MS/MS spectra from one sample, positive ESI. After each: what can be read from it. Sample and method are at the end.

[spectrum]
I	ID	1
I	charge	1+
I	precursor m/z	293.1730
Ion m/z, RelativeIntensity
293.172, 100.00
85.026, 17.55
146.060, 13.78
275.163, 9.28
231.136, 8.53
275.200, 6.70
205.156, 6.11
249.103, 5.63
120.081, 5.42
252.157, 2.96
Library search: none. Formula: undetermined. Neutral losses: H2O to 275.163. Small ions: 120.081 C8H10N+. Retention time: 3.8 min.

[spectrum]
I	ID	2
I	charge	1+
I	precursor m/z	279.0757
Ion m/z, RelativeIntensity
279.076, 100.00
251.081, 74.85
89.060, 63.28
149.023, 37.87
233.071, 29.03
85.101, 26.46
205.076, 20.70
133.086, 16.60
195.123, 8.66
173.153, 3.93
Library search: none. Formula candidates: C8H15N4O5S+ (80% of fragment height). Neutral losses: CO to 251.081, CH2O2 to 233.071, C2H2O3 to 205.076. Small ions: 89.060 C4H9O2+, 85.101 C6H13+. Retention time: 3.9 min.

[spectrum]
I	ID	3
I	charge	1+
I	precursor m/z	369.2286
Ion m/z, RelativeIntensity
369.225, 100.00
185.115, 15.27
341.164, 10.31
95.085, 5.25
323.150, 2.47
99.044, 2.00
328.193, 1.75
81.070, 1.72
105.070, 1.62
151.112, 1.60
Best ion formula, uncertain: C20H33O6+. A better scan would help confirm this. Retention time: 3.9 min.

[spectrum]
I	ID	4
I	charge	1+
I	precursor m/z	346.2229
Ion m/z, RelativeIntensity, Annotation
137.096, 100.00, C9H13O+
141.091, 46.58, C8H13O2+
215.128, 45.73, C11H19O4+
179.107, 37.23, C11H15O2+
143.070, 28.96, C7H11O3+
197.117, 28.39, C11H17O3+
109.101, 17.57, C8H13+
125.060, 12.95, C7H9O2+
95.086, 10.20, C7H11+
151.112, 8.00, C10H15O+
Best ion formula, uncertain: C17H32NO6+. This ion alone may not settle the call. Retention time: 3.9 min.

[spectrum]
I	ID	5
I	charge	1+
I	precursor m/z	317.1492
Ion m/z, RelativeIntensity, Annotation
160.112, 100.00, C11H14N+
212.107, 52.69, C14H14NO+
240.102, 42.87, C15H14NO2+ (C2H7NO2 lost)
88.039, 38.50, C3H6NO2+
158.045, 32.96, C6H8NO4+
258.112, 24.12, C15H16NO3+ (C2H5NO lost)
186.091, 19.63, C12H12NO+
130.050, 16.88, C5H8NO3+
271.205, 9.27, 
170.097, 7.40, C12H12N+
Best ion formula, uncertain: C17H21N2O4+. Retention time: 3.9 min.

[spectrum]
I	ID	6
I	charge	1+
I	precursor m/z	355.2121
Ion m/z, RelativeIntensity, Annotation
125.096, 100.00, C8H13O+
153.091, 74.71, C9H13O2+
141.091, 56.05, C8H13O2+
123.080, 50.98, C8H11O+
113.060, 43.36, C6H9O2+
141.055, 40.50, C7H9O3+
171.102, 38.65, C9H15O3+
95.086, 32.47, C7H11+
107.086, 24.60, C8H11+
311.185, 24.01, C17H27O5+ (C2H4O lost)
C19H31O6+; most likely C19H30O6 as [M+H]+. No structure assigned. Retention time: 3.9 min.

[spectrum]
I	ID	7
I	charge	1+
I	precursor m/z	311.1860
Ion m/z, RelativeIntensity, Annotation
125.096, 100.00, C8H13O+
141.091, 34.57, C8H13O2+
95.086, 30.66, C7H11+
171.102, 27.78, C9H15O3+
123.080, 27.42, C8H11O+
81.070, 18.86, C6H9+
153.091, 18.54, C9H13O2+
85.029, 16.43, C4H5O2+
113.096, 14.43, C7H13O+
107.086, 10.07, C8H11+
C17H27O5+; most likely C17H26O5 as [M+H]+. No structure assigned. Retention time: 3.9 min.

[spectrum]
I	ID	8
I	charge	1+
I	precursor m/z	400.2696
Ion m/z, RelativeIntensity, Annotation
311.185, 100.00, C17H27O5+ (C4H11NO lost)
125.096, 45.04, C8H13O+
400.271, 40.87, C21H38NO6+ (precursor)
153.091, 37.21, C9H13O2+
141.091, 30.83, C8H13O2+
141.055, 29.54, C7H9O3+
171.102, 29.15, C9H15O3+
123.080, 21.33, C8H11O+
113.060, 17.65, C6H9O2+
355.210, 14.26, C19H31O6+ (C2H7N lost)
Best ion formula, uncertain: C21H38NO6+. Retention time: 3.9 min.

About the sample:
Species: Amycolatopsis
Acquired on: Q-Exactive
Preparation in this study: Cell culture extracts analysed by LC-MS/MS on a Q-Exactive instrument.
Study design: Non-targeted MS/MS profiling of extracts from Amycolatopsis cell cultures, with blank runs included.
Material: cell culture extract
Method: Q-Exactive LC-MS/MS
Study: Amycolatopsis Extracts
